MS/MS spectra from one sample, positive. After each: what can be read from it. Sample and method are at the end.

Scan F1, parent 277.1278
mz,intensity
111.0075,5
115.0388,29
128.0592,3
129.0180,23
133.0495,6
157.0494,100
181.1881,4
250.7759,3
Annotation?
[M+H]+ of C12H20O7; probably Triethyl citrate, CCOC(=O)CC(O)(CC(=O)OCC)C(=O)OCC or a near isomer. Likely class: Carboxylic acids and derivatives. (p = 0.79). RT 11.8 min.
Peaks: 157.0494 C7H9O4+; 133.0495 C5H9O4+; 129.0180 C5H5O4+; 115.0388 C5H7O3+; 111.0075 C5H3O3+
Structure candidates for C12H20O7 [M+H]+, most likely first: Triethyl citrate, CCOC(=O)CC(O)(CC(=O)OCC)C(=O)OCC 46%; something else 54%

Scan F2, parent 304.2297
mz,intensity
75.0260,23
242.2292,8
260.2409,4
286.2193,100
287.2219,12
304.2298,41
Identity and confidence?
Mass differences fit H2O to 286.2193. Tentative formulas, best first: C16H34NO2S+ 0.43. RT 11.8 min.

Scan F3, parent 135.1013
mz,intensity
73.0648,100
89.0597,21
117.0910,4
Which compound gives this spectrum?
Likely 2-(2-Ethoxyethoxy)ethanol, CCOCCOCCO (C6H14O3, [M+H]+). (p = 0.80). RT 11.8 min.
Peaks: 89.0597 C4H9O2+ (C2H6O lost); 73.0648 C4H9O+ (piece *CCOCC)
Structure candidates for C6H14O3 [M+H]+, most likely first: 2-(2-Ethoxyethoxy)ethanol, CCOCCOCCO 80%; something else 20%

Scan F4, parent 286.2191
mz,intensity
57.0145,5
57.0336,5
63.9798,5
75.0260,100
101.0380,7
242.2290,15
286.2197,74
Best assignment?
Tentative formulas, best first: C16H32NOS+ 0.66. Top candidate: [M+H]+ of C16H31NOS. Assuming C16H32NOS+: assigned ions: 75.0260 C3H7S+, 57.0336 C3H5O+. RT 11.8 min.

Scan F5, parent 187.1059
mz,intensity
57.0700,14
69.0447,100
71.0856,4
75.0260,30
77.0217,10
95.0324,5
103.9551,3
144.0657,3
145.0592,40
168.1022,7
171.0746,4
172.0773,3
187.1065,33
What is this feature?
Mass differences fit C3H6 to 145.0592. Low-mass fragments fit 69.0447 C3H5N2+, 57.0700 C4H9+. RT 11.8 min.

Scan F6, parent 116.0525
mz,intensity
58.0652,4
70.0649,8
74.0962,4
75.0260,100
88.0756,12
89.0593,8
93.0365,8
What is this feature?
Tentative composition C5H10NS+. (p = 0.61). RT 11.8 min.
Peaks: 75.0260 C3H7S+ (C2H3N lost); 70.0649 C4H8N+ (CH2S lost)

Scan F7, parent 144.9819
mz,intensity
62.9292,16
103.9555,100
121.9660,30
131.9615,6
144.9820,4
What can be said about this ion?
Likely inorganic or metal-containing ion. (p = 0.80). RT 11.8 min.

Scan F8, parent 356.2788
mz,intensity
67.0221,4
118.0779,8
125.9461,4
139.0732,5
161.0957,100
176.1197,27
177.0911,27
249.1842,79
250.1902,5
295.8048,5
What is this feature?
[M+NH4]+ of C20H34O4; best candidate, uncertain: 1,4-bis(2-tert-butylperoxypropan-2-yl)benzene, CC(C)(C)OOC(C)(C)c1ccc(C(C)(C)OOC(C)(C)C)cc1. (p = 0.56). RT 11.8 min.
Peaks: 177.0911 C11H13O2+; 176.1197 C12H16O+•; 161.0957 C11H13O+
Structure candidates for C20H34O4 [M+NH4]+, most likely first: 1,4-bis(2-tert-butylperoxypropan-2-yl)benzene, CC(C)(C)OOC(C)(C)c1ccc(C(C)(C)OOC(C)(C)C)cc1 56%; something else 44%

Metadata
Listed for the study as a whole: Aspergillaceae sp., Meruliaceae sp.
Mass spectrometer: Q Exactive Plus
Study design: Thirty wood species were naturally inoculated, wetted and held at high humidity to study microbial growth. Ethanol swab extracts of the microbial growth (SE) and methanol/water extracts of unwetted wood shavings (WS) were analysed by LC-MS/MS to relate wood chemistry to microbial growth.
Extract: ethanol swab extract
Material: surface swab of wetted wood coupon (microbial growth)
Method: reverse phase LC-MS/MS, Q Exactive Plus
Project: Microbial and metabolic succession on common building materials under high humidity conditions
